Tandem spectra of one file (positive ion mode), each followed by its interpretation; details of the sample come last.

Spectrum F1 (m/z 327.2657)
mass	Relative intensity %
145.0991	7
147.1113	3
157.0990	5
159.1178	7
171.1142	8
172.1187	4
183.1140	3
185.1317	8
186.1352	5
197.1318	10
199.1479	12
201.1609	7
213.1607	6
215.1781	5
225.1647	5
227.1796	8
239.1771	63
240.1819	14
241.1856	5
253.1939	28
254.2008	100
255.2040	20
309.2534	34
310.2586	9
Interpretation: Ion formula probably C23H35O+. This spectrum alone may not be enough to confirm it. Elutes at 5.9 min.
Chance of each structure: C=C1C=CCC23CCC4C(CCC5CC(O)CCC54C)C2CCC13 as [M+H]+ 0.13 | C#CC(C)C1CCC2C3CC=C4CC(O)CCC4(C)C3CCC12C as [M+H]+ 0.05 | C=C=CC(O)C1CCC2C3CCC4CC(O)CCC4(C)C3CCC12C as [M+H-H2O]+ 0.03 | other 0.79
Peak formulas, by exact mass: 309.2534 C23H33+ (loss of H2O) | 253.1939 C19H25+ (loss of C4H10O) | 239.1771 C18H23+ (loss of C5H12O) | 227.1796 C17H23+ | 225.1647 C17H21+ | 215.1781 C16H23+ | 213.1607 C16H21+ | 201.1609 C15H21+ | 199.1479 C15H19+ | 197.1318 C15H17+ | 185.1317 C14H17+ | 171.1142 C13H15+ | 157.0990 C12H13+ | 145.0991 C11H13+

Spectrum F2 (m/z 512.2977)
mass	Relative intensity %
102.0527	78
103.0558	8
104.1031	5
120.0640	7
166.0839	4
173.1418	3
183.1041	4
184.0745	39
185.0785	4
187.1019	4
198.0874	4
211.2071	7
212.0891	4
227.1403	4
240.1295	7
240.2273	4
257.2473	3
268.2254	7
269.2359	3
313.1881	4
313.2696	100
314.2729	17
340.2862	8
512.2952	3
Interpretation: Ion formula probably C23H47NO9P+. Likely class: Glycerophospholipids. A better scan would help confirm this. Elutes at 6.0 min.
Peak formulas, by exact mass: 512.2952 C23H47NO9P+ (precursor) | 313.2696 C19H37O3+ | 268.2254 C16H30NO2+ | 212.0891 C10H14NO4+ | 184.0745 C12H10NO+ | 166.0839 C9H12NO2+ | 120.0640 C4H10NO3+

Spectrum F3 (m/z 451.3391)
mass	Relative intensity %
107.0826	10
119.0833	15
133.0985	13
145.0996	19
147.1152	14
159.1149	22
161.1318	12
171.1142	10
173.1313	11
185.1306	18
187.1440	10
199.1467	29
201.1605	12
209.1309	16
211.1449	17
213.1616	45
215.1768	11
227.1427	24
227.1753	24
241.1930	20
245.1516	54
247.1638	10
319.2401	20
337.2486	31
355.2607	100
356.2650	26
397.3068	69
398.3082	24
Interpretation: Ion C27H47O5+, likely [M+H]+ of C27H46O5; structure open. Likely class: Steroids and steroid derivatives. Elutes at 6.2 min.
Chance of each structure for C27H46O5 [M+H]+: CC(C)OC(=O)CCC(C)C1CCC2C3C(O)CC4CC(O)CCC4(C)C3CC(O)C12C 0.45 | CCCC1C(O)C2C(CC(O)C3(C)C(C(C)CCC(=O)O)CCC23)C2(C)CCC(O)CC12 0.06 | CCCOC(=O)CCC(C)C1CCC2C3C(O)CC4CC(O)CCC4(C)C3CC(O)C12C 0.04 | other 0.45
Peak formulas, by exact mass: 397.3068 C27H41O2+ (loss of 3 H2O) | 355.2607 C24H35O2+ (loss of C3H12O3) | 337.2486 C24H33O+ | 319.2401 C24H31+ | 245.1516 C16H21O2+ | 241.1930 C18H25+ | 227.1427 C16H19O+ | 215.1768 C16H23+ | 213.1616 C16H21+ | 211.1449 C16H19+ | 209.1309 C16H17+ | 199.1467 C15H19+ | 185.1306 C14H17+ | 173.1313 C13H17+ | 171.1142 C13H15+ | 161.1318 C12H17+ | 159.1149 C12H15+ | 147.1152 C11H15+ | 145.0996 C11H13+ | 119.0833 C9H11+

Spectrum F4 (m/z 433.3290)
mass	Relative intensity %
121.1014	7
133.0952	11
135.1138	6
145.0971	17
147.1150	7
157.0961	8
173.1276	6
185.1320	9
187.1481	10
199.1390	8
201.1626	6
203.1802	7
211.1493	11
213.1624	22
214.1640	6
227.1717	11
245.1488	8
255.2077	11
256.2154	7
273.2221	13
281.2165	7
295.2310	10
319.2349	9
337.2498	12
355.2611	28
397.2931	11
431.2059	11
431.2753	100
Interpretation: Ion formula probably C27H45O4+. Much of the strong signal is not assigned to this ion. Elutes at 6.2 min.

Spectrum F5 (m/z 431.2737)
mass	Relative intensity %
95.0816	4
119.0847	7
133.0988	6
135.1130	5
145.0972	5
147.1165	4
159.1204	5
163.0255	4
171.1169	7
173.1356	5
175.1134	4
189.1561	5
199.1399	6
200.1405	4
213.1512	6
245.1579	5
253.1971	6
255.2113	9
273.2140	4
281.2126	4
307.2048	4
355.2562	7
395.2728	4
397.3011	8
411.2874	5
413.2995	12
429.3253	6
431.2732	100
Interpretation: Ion formula probably C24H40NaO5+. A better scan would help confirm this. Elutes at 6.3 min.

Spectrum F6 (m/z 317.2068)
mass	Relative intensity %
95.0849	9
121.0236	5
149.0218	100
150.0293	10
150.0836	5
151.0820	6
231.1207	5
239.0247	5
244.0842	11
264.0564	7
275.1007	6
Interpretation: Composition C18H30NaO3+; not identified further. This ion alone may not settle the call. Elutes at 6.3 min.

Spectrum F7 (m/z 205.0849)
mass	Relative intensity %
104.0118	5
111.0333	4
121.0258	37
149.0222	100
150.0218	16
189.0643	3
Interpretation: Composition C12H13O3+; not identified further. A better scan would help confirm this. Elutes at 6.3 min.
Peak formulas, by exact mass: 149.0222 C8H5O3+ (loss of C4H8)

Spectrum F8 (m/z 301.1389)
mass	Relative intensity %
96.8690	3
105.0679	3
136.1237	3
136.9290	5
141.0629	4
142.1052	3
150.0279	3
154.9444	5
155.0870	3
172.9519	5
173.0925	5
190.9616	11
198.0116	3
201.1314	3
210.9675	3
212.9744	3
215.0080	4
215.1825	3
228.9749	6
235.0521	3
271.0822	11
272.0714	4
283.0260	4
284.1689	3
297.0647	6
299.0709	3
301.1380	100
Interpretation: Ion formula probably C16H22NaO4+. A better scan would help confirm this. Elutes at 6.4 min.

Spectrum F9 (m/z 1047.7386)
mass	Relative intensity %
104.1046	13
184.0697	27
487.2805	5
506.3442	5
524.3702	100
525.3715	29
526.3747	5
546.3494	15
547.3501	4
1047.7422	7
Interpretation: Composition C52H109N2O14P2+; not identified further. Much of the strong signal is not assigned to this ion. Elutes at 6.4 min.

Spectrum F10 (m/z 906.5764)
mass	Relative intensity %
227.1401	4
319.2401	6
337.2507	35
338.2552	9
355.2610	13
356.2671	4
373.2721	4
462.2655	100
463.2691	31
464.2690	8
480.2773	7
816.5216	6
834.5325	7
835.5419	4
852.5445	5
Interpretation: [M+H]+ of C50H83NO11S; best candidate, uncertain: CC(CCC(=O)OC1CCC2(C)C(C1)CC(O)C1C2CC(O)C2(C)C(C(C)CCC(=O)NCCS(=O)(=O)O)CCC12)C1CCC2C3C(O)CC4CC(O)CCC4(C)C3CC(O)C12C. Elutes at 6.4 min.
Chance of each structure for C50H83NO11S [M+H]+: CC(CCC(=O)OC1CCC2(C)C(C1)CC(O)C1C2CC(O)C2(C)C(C(C)CCC(=O)NCCS(=O)(=O)O)CCC12)C1CCC2C3C(O)CC4CC(O)CCC4(C)C3CC(O)C12C 0.68 | CC(CCC(=O)NCCS(=O)(=O)OC1CCC2(C)C(C1)CC(O)C1C2CC(O)C2(C)C(C(C)CCC(=O)O)CCC12)C1CCC2C3C(O)CC4CC(O)CCC4(C)C3CC(O)C12C 0.12 | other 0.20
Peak formulas, by exact mass: 852.5445 C50H78NO8S+ (loss of 3 H2O) | 835.5419 C47H79O10S+ (loss of C3H5NO) | 834.5325 C50H76NO7S+ (loss of H8O4) | 319.2401 C24H31+

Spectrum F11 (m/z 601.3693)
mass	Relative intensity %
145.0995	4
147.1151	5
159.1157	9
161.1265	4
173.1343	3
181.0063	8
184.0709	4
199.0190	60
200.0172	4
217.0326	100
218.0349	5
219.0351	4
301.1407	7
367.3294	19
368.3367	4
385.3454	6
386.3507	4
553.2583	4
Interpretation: Ion C33H54NaO8+, likely [M+Na]+ of C33H54O8; structure open. Likely class: Steroids and steroid derivatives. Elutes at 6.6 min.
Peak formulas, by exact mass: 199.0190 C6H8NaO6+ | 159.1157 C12H15+

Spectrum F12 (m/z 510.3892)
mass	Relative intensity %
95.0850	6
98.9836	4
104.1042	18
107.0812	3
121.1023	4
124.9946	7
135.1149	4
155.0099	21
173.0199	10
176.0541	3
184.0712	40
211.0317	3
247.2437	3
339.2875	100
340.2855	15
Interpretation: Ion formula probably C26H57NO6P+. Elutes at 6.6 min.

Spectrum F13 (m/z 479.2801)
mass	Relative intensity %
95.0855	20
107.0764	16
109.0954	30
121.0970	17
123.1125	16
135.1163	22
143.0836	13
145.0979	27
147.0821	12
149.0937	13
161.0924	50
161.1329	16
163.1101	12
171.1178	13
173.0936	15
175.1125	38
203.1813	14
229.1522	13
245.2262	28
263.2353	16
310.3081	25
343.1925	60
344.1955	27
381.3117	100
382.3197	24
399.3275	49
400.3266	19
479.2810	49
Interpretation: Ion formula probably C27H43O5S+. Elutes at 6.6 min.
Chance of each structure for C27H42O5S [M+H]+: CC(CCCC(C)C1CCC2C3C=CC4=CC(=O)CCC4(C)C3CCC12C)COS(=O)(=O)O (in silico) 0.11 | other 0.89
Peak formulas, by exact mass: 479.2810 C27H43O5S+ (precursor) | 399.3275 C27H43O2+ (loss of SO3) | 381.3117 C27H41O+ (loss of H2O4S) | 343.1925 C18H31O4S+ | 263.2353 C18H31O+ | 203.1813 C12H27S+ | 175.1125 C9H19OS+ | 173.0936 C12H13O+ | 171.1178 C10H19S+ | 163.1101 C11H15O+ | 161.1329 C12H17+ | 149.0937 C10H13O+ | 147.0821 C7H15OS+ | 143.0836 C11H11+ | 135.1163 C10H15+ | 95.0855 C7H11+

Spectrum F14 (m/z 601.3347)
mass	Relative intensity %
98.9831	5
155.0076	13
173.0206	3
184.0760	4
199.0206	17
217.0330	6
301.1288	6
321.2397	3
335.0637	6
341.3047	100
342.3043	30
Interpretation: Likely the lipid LPI 18:0 (C27H53O12P, [M+H]+). Elutes at 6.7 min.
Peak formulas, by exact mass: 341.3047 C21H41O3+ | 301.1288 C14H21O7+ | 217.0330 C8H9O7+ | 199.0206 C8H7O6+ | 98.9831 H4O4P+

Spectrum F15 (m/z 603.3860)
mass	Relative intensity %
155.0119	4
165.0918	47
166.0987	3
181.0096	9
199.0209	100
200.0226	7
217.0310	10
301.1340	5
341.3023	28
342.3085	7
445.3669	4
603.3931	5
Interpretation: Ion C33H56NaO8+, likely [M+Na]+ of C33H56O8; structure open. Likely class: Steroids and steroid derivatives. Elutes at 6.7 min.
Peak formulas, by exact mass: 341.3023 C21H41O3+ | 181.0096 C6H6NaO5+

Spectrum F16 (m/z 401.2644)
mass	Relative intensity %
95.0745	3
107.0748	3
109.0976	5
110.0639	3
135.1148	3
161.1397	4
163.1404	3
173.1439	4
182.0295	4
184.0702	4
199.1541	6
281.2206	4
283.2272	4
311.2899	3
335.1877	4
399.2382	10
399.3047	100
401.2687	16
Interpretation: Ion formula probably C25H37O4+. A better scan would help confirm this. Much of the strong signal is not assigned to this ion. Elutes at 6.9 min.

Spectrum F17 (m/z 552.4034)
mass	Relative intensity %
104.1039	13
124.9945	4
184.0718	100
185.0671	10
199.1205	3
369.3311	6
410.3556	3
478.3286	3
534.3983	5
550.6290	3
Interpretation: Ion C28H59NO7P+, likely [M+H]+ of C28H58NO7P; structure open. Likely class: Glycerophospholipids. Elutes at 7.0 min.
Peak formulas, by exact mass: 369.3311 C23H45O3+ | 184.0718 C5H15NO4P+

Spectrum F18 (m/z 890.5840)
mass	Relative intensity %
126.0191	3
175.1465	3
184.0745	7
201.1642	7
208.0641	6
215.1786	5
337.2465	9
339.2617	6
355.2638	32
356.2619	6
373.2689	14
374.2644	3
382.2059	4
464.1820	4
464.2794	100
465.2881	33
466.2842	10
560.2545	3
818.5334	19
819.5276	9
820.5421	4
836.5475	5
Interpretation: Ion C50H84NO10S+, likely [M+H]+ of C50H83NO10S; structure open. Likely class: Steroids and steroid derivatives. Elutes at 7.2 min.
Chance of each structure for C50H83NO10S [M+H]+: CC(CCC(=O)NCCS(=O)(=O)O)C1CCC2C3C(O)CC4CC(OC(=O)CCC(C)C5CCC6C7C(O)CC8CC(O)CCC8(C)C7CC(O)C56C)CCC4(C)C3CCC12C 0.22 | CC(CCC(=O)NCCS(=O)(=O)O)C1CCC2C3CCC4CC(OC(=O)CCC(C)C5CCC6C7C(O)CC8CC(O)CCC8(C)C7CC(O)C56C)CCC4(C)C3CC(O)C12C (in silico) 0.04 | other 0.74
Peak formulas, by exact mass: 836.5475 C50H78NO7S+ (loss of 3 H2O) | 818.5334 C50H76NO6S+ (loss of H8O4) | 373.2689 C24H37O3+ | 356.2619 C20H38NO2S+ | 215.1786 C16H23+ | 208.0641 C7H14NO4S+ | 184.0745 C12H10NO+

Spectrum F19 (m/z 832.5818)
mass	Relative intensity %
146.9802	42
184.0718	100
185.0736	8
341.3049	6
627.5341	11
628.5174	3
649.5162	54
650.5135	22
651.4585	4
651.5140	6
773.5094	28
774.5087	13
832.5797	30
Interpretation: Ion formula probably C46H84NNaO8P+. Likely class: Glycerophospholipids. Elutes at 7.3 min.
Peak formulas, by exact mass: 832.5797 C46H84NNaO8P+ (precursor) | 773.5094 C43H75NaO8P+ (loss of C3H9N) | 341.3049 C21H41O3+ | 146.9802 C2H5NaO4P+

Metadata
Source given for the study: animalia
Mass spectrometer: maXis
Preparation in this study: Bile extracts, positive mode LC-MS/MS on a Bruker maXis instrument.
Method: positive mode LC-MS/MS, maXis
Material: bile
Title: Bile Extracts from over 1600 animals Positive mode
